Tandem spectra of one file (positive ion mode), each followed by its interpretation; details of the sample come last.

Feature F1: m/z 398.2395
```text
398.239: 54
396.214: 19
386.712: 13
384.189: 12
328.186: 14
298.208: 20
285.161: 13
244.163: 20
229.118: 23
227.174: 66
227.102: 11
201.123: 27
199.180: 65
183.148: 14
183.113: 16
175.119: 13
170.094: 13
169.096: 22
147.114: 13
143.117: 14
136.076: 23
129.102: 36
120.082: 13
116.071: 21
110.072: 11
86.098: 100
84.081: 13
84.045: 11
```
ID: Small ions: 136.076 C8H10NO+, 116.071 C5H10NO2+, 84.081 C5H10N+, 84.045 C4H6NO+. No confident formula. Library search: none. Eluted at 148 s.

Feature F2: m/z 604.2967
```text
604.298: 100 C29H42N5O9+ (precursor)
602.315: 13
601.324: 8
601.283: 4
489.233: 10 C24H33N4O7+
487.193: 3 C24H29N3O8+•
441.235: 6 C20H33N4O7+
362.135: 3 C17H20N3O6+
360.192: 8 C19H26N3O4+
326.170: 16 C15H24N3O5+
262.130: 3
261.123: 12 C14H17N2O3+
245.110: 5 C5H17N4O7+
244.127: 3
242.150: 3 C11H20N3O3+
233.128: 6 C13H17N2O2+
229.118: 7 C10H17N2O4+
228.135: 4 C10H18N3O3+
227.103: 9 C10H15N2O4+
201.122: 6
197.128: 9 C10H17N2O2+
187.144: 3 C9H19N2O2+
187.110: 3 C11H13N3+•
169.134: 13 C9H17N2O+
136.078: 8
120.081: 3 C8H10N+
116.069: 4
86.098: 11
```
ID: Best ion formula, uncertain: C29H42N5O9+. Confidence 0.79. Eluted at 151 s.
Possible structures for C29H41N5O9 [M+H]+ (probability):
- beta-casochemotide-1, CC(C)C(NC(=O)C1CCCN1C(=O)C(N)Cc1ccc(O)cc1)C(=O)NC(CCC(=O)O)C(=O)N1CCCC1C(=O)O, p=39%
- CC(C)C(NC(=O)C1CCCN1)C(=O)NC(Cc1ccc(O)cc1)C(=O)NC(CCC(=O)O)C(=O)N1CCCC1C(=O)O (in silico), p=3%
- not listed, p=58%

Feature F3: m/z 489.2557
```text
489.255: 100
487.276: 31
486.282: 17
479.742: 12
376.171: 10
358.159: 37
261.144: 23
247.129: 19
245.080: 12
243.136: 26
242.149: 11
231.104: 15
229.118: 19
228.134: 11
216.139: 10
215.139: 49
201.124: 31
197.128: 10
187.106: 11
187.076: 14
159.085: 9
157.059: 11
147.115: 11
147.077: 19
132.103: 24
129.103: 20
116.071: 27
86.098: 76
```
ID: Small ions: 147.077 C5H11N2O3+, 132.103 C6H14NO2+, 116.071 C5H10NO2+. No confident formula. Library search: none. Eluted at 152 s.

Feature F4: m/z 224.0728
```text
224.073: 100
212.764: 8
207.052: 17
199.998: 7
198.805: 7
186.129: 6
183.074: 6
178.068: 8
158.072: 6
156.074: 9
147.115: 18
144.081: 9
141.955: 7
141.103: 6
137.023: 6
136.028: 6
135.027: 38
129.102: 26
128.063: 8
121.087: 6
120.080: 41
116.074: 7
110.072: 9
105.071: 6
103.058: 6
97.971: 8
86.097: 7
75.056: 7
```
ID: Best ion formula, uncertain: C11H14NO2S+. Eluted at 154 s.

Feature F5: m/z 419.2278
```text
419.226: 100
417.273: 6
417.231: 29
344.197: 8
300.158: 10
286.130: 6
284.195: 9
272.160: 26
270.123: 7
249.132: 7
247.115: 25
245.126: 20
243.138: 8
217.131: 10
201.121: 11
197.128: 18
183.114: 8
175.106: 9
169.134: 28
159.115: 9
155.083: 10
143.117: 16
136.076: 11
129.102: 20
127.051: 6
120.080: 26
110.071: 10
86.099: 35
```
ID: Losses from the precursor: C2H5NO2 to 344.197. Small ions: 169.134 C9H17N2O+, 136.076 C8H10NO+, 120.080 C8H10N+, 110.071 C5H8N3+. No confident formula. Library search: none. Eluted at 159 s.

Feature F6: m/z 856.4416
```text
856.441: 100 C37H62N9O14+ (precursor)
709.381: 3
645.333: 4
644.330: 21
643.330: 52
610.325: 4
497.284: 4
497.233: 3
496.275: 14
468.281: 3
398.212: 7
397.207: 27
369.213: 11
285.127: 11
284.123: 58 C12H18N3O5+
256.127: 8
214.118: 3 C9H16N3O3+
186.123: 6 C8H16N3O2+
155.083: 8
```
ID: C37H62N9O14+; most likely C37H61N9O14 as [M+H]+. No structure assigned. Confidence 0.84. Eluted at 162 s.
Possible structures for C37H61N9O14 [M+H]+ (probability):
- CCC(C)C(NC(=O)C(CCC(=O)O)NC(=O)CNC(=O)C1CCCN1C(=O)C(NC(=O)C(N)CC(N)=O)C(C)C)C(=O)NC(C(=O)NC(CCC(=O)O)C(=O)O)C(C)C (in silico), p=7%
- CC(C)CC(NC(=O)C(CCC(=O)O)NC(=O)CNC(=O)C1CCCN1C(=O)C(NC(=O)C(N)CC(N)=O)C(C)C)C(=O)NC(C(=O)NC(CCC(=O)O)C(=O)O)C(C)C (in silico), p=4%
- not listed, p=89%

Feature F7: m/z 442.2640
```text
442.261: 31
440.754: 8
440.243: 5
440.205: 7
328.202: 12
327.201: 100 C15H27N4O4+
310.174: 5
300.209: 9
299.205: 20
293.078: 9
243.171: 6 C12H23N2O3+
229.153: 35
215.137: 12
214.118: 57 C9H16N3O3+
203.139: 5 C9H19N2O3+
202.084: 6
201.123: 9 C9H17N2O3+
186.125: 16 C8H16N3O2+
155.082: 8 C7H11N2O2+
136.076: 9 C8H10NO+
132.104: 6
129.102: 10 C6H13N2O+
127.089: 8
120.081: 9 C8H10N+
116.072: 28 C5H10NO2+
110.072: 7
88.040: 5 C3H6NO2+
86.098: 47
```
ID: C20H36N5O6+; most likely C20H35N5O6 as [M+H]+. No structure assigned. Confidence 0.84. Eluted at 165 s.

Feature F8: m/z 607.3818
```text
607.381: 100 C30H51N6O7+ (precursor)
605.316: 6
604.322: 6
492.317: 2 C25H42N5O5+
396.266: 5
395.266: 17 C20H35N4O4+
367.271: 5
344.178: 2
312.189: 2 C10H26N5O6+
297.202: 4
296.196: 24
214.127: 5
213.123: 48 C10H17N2O3+
198.130: 3
197.128: 27 C10H17N2O2+
170.137: 3
169.134: 21 C9H17N2O+
116.071: 3 C5H10NO2+
```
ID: Tentatively CC(C)C(NC(=O)C1CCCN1)C(=O)NC(C(=O)NC(C(=O)N1CCCC1C(=O)N1CCCC1C(=O)O)C(C)C)C(C)C or a related isomer (C30H50N6O7, [M+H]+). Confidence 0.63. Eluted at 167 s.
Possible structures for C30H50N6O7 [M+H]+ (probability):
- CC(C)C(NC(=O)C1CCCN1)C(=O)NC(C(=O)NC(C(=O)N1CCCC1C(=O)N1CCCC1C(=O)O)C(C)C)C(C)C, p=63%
- CC(C)C(N)C(=O)N1CCCC1C(=O)NC(C(=O)NC(C(=O)N1CCCC1C(=O)N1CCCC1C(=O)O)C(C)C)C(C)C (in silico), p=4%
- not listed, p=33%

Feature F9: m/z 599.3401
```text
599.340: 100 C27H47N6O9+ (precursor)
597.822: 3
597.298: 5
596.321: 5
486.256: 13 C21H36N5O8+
483.292: 3 C22H39N6O6+
482.295: 4
398.213: 3
397.207: 18 C18H29N4O6+
389.205: 3
369.214: 7
300.158: 4
285.129: 3
284.124: 20 C12H18N3O5+
268.162: 5 C8H22N5O5+
256.129: 7 C11H18N3O4+
247.134: 3 C15H19O3+
245.112: 4
229.154: 4 C11H21N2O3+
215.139: 5 C10H19N2O3+
211.142: 4 C9H17N5O+•
203.136: 4
199.110: 4 C12H13N3+•
187.071: 4 C7H11N2O4+
183.148: 5
155.082: 10 C7H11N2O2+
116.070: 3 C5H10NO2+
86.098: 4
```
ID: C27H47N6O9+; most likely C27H46N6O9 as [M+H]+. No structure assigned. Confidence 0.76. Eluted at 168 s.

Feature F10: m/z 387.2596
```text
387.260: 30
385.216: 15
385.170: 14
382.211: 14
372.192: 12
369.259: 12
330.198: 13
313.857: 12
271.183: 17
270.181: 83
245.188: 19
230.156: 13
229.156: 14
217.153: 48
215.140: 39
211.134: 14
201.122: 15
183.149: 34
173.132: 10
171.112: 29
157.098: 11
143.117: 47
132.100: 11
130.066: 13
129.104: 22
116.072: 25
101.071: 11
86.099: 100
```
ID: Best ion formula, uncertain: C18H35N4O5+. Eluted at 168 s.

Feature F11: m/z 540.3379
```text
540.338: 100 C26H46N5O7+ (precursor)
538.271: 13
537.790: 3
537.312: 5
428.257: 11
427.255: 40 C20H35N4O6+
421.284: 4
406.158: 3
331.206: 4
330.202: 15 C15H28N3O5+
326.205: 4
308.192: 4 C11H26N5O5+
233.149: 5 C10H21N2O4+
229.154: 4 C11H21N2O3+
215.136: 3
212.104: 4 C9H14N3O3+
211.145: 24 C11H19N2O2+
201.125: 4 C12H15N3+•
199.143: 6 C10H19N2O2+
195.115: 6
183.149: 22 C10H19N2O+
173.127: 3
171.149: 4 C9H19N2O+
156.075: 4
129.103: 7 C6H13N2O+
126.057: 7
120.080: 6 C8H10N+
86.099: 12
```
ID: Tentatively CCC(C)C(N)C(=O)N1CCCC1C(=O)N1CCCC1C(=O)NC(CC(C)C)C(=O)NC(C(=O)O)C(C)O or a related isomer (C26H45N5O7, [M+H]+). Confidence 0.52. Eluted at 170 s.
Possible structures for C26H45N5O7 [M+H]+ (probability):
- CCC(C)C(N)C(=O)N1CCCC1C(=O)N1CCCC1C(=O)NC(CC(C)C)C(=O)NC(C(=O)O)C(C)O, p=17%
- CCC(C)C(N)C(=O)N1CCCC1C(=O)N1CCCC1C(=O)NC(C(=O)NC(C(=O)O)C(C)O)C(C)CC (in silico), p=4%
- not listed, p=79%

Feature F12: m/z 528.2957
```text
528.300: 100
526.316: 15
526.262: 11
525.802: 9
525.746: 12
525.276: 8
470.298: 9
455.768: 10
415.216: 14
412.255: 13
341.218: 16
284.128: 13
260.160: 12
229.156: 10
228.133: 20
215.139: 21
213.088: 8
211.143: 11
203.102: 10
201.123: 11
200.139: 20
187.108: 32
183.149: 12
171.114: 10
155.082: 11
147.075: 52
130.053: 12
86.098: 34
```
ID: No confident formula. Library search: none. Eluted at 170 s.

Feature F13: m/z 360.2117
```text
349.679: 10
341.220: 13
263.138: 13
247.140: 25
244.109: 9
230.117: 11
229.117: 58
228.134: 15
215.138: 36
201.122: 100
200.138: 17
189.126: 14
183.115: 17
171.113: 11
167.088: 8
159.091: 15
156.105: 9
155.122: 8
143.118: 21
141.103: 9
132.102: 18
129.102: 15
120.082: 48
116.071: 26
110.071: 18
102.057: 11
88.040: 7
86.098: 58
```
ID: Composition C16H30N3O6+; not identified further. A better scan would help confirm this. Eluted at 171 s.

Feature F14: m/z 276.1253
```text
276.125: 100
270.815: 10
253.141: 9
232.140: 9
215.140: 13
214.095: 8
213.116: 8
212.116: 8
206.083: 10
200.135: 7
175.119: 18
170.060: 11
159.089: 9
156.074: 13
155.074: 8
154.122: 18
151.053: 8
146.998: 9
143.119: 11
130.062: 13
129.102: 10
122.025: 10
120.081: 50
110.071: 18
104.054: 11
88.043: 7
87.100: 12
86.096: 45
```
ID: Small ions: 120.081 C8H10N+, 110.071 C5H8N3+, 86.096 C5H12N+. No confident formula. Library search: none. Eluted at 172 s.

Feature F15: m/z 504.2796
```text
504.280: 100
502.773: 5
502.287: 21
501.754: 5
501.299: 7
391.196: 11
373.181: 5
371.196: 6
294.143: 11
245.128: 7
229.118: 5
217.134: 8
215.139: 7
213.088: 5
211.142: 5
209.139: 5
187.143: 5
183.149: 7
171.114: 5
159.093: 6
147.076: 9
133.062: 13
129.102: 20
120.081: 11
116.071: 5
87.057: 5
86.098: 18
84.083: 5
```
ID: Small ions: 147.076 C5H11N2O3+, 120.081 C8H10N+, 116.071 C5H10NO2+. No confident formula. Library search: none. Eluted at 173 s.

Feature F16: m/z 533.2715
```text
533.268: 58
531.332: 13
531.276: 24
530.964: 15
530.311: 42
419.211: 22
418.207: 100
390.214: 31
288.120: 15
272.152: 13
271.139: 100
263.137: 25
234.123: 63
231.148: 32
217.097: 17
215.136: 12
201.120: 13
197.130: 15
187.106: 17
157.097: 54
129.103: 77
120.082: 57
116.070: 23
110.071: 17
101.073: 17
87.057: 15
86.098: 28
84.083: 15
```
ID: Small ions: 157.097 C7H13N2O2+, 129.103 C6H13N2O+, 120.082 C8H10N+, 110.071 C5H8N3+. No confident formula. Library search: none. Eluted at 175 s.

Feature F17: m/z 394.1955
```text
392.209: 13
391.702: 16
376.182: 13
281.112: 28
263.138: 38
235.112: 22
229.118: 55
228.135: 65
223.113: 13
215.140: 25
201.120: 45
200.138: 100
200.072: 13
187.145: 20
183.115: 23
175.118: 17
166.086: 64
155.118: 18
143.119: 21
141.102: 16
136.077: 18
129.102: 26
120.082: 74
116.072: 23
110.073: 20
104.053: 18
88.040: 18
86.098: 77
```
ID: Small ions: 120.082 C8H10N+, 88.040 C3H6NO2+. No confident formula. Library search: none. Eluted at 178 s.

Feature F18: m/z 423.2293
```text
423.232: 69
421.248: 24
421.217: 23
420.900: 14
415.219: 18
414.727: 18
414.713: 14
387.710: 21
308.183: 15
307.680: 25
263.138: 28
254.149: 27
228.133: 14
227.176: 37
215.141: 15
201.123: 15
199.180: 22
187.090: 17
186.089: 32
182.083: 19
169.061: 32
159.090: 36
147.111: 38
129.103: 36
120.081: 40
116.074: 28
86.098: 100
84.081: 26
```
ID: Small ions: 169.061 C7H9N2O3+, 120.081 C8H10N+, 84.081 C5H10N+. No confident formula. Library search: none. Eluted at 179 s.

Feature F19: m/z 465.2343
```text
465.234: 52 C22H33N4O7+ (precursor)
463.680: 9
463.263: 16
457.224: 12
445.233: 9
318.180: 15 C17H24N3O3+
296.133: 12
295.128: 34 C14H19N2O5+
279.175: 9 C20H23O+
273.162: 8
264.151: 12 C19H20O+•
263.138: 32 C14H19N2O3+
223.156: 10 C11H19N4O+
215.135: 18
200.103: 9 C8H14N3O3+
187.107: 8 C8H15N2O3+
177.097: 12
173.127: 16
156.078: 11 C6H10N3O2+
148.060: 19 C5H10NO4+
143.118: 26 C7H15N2O+
136.073: 13
130.050: 8 C5H8NO3+
129.103: 12 C6H13N2O+
120.082: 100
110.073: 11
86.097: 30 C5H12N+
84.083: 26
```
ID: Best ion formula, uncertain: C22H33N4O7+. This spectrum alone may not be enough to confirm it. Confidence 0.57. Eluted at 180 s.

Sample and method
Organism or sample type: Mus musculus
Acquired on: maXis
Preparation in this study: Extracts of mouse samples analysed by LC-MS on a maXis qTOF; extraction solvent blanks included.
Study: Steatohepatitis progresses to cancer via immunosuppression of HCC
